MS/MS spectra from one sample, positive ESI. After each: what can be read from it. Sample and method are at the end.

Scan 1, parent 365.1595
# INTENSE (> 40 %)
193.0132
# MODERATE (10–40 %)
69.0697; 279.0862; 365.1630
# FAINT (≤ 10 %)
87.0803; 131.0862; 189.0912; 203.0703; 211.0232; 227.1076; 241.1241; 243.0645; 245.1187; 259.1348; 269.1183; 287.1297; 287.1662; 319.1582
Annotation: Tentative composition C19H25O7+. Elutes at 10.9 min.
Fragment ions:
  69.0697 C5H9+
  87.0803 C5H11O+
  193.0132 C9H5O5+
  203.0703 C12H11O3+
  211.0232 C9H7O6+
  279.0862 C14H15O6+ loss of C5H10O
  365.1630 C19H25O7+ precursor

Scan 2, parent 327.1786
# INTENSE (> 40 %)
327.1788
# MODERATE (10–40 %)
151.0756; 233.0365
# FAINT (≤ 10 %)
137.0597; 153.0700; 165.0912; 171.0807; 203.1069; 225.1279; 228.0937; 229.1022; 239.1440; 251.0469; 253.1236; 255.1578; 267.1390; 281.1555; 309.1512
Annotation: By mass alone: 165.0912 C10H13O2+, 151.0756 C9H11O2+, 137.0597 C8H9O2+. Elutes at 11.1 min.

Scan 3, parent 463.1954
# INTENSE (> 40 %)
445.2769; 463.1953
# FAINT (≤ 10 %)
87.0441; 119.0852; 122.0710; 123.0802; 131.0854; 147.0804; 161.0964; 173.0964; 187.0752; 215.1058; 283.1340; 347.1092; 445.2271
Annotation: By mass alone: 131.0854 C10H11+, 123.0802 C8H11O+, 122.0710 C6H8N3+, 119.0852 C9H11+, 87.0441 C4H7O2+. Elutes at 11.0 min.

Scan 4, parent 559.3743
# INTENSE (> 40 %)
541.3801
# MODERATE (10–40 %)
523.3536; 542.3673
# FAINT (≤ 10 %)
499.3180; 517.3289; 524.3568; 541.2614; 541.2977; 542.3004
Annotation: Tentative composition C32H51N2O6+. A better scan would help confirm this. Elutes at 11.3 min.

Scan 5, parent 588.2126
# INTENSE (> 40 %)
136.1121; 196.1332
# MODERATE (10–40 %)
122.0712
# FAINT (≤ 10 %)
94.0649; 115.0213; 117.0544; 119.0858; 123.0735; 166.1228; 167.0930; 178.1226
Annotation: By mass alone: 166.1228 C10H16NO+, 136.1121 C9H14N+, 122.0712 C6H8N3+. Formula candidates: C27H34N5O8S+ (score 0.11, explains 94%). Elutes at 11.5 min.

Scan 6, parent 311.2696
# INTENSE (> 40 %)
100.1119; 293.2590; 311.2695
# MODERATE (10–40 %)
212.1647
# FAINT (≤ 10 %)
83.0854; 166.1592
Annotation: Tentatively 1,8-diazacycloicosane-9,20-dione, O=C1CCCCCCCCCCC(=O)NCCCCCCN1 (C18H34N2O2, [M+H]+). Elutes at 11.4 min.
Fragment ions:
  100.1119 C6H14N+
  166.1592 C11H20N+
  212.1647 C12H22NO2+ loss of C6H13N
  293.2590 C18H33N2O+ loss of H2O
  311.2695 C18H35N2O2+ precursor
Ranked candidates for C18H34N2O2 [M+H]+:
  1,8-diazacycloicosane-9,20-dione, O=C1CCCCCCCCCCC(=O)NCCCCCCN1 (0.52)
  other (0.48)

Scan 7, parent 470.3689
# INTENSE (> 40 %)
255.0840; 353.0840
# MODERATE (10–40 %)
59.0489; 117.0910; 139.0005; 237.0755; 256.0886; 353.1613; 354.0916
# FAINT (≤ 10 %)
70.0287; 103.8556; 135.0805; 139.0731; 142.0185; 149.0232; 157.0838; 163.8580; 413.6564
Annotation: C23H52NO8+; most likely C23H48O8 as [M+NH4]+. No structure assigned. Elutes at 11.4 min.

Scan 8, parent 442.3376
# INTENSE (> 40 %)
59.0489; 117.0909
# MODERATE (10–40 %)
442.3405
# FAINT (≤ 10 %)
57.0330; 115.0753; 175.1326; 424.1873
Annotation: [M+NH4]+ of C21H44O8, probably PPG (7), CC(O)COC(C)COC(C)COC(C)COC(C)COC(C)COC(C)CO. Likely class: Organooxygen compounds. Elutes at 11.5 min.
Fragment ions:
  57.0330 C3H5O+
  59.0489 C3H7O+
  115.0753 C6H11O2+
  117.0909 C6H13O2+
  175.1326 C9H19O3+
  442.3405 C21H48NO8+ precursor
Ranked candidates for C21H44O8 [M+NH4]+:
  PPG (7), CC(O)COC(C)COC(C)COC(C)COC(C)COC(C)COC(C)CO (0.85)
  CC(O)COCC(C)OCC(C)OCC(C)OCC(C)OCC(C)OCC(C)O (0.03)
  other (0.12)

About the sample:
Source given for the study: environmental samples
MS platform: Q Exactive
Preparation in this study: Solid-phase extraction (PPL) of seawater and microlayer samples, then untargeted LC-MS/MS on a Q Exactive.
Extract: solid-phase extraction (PPL)
Material: total organic matter
Setting: seaspray mesocosm
Study: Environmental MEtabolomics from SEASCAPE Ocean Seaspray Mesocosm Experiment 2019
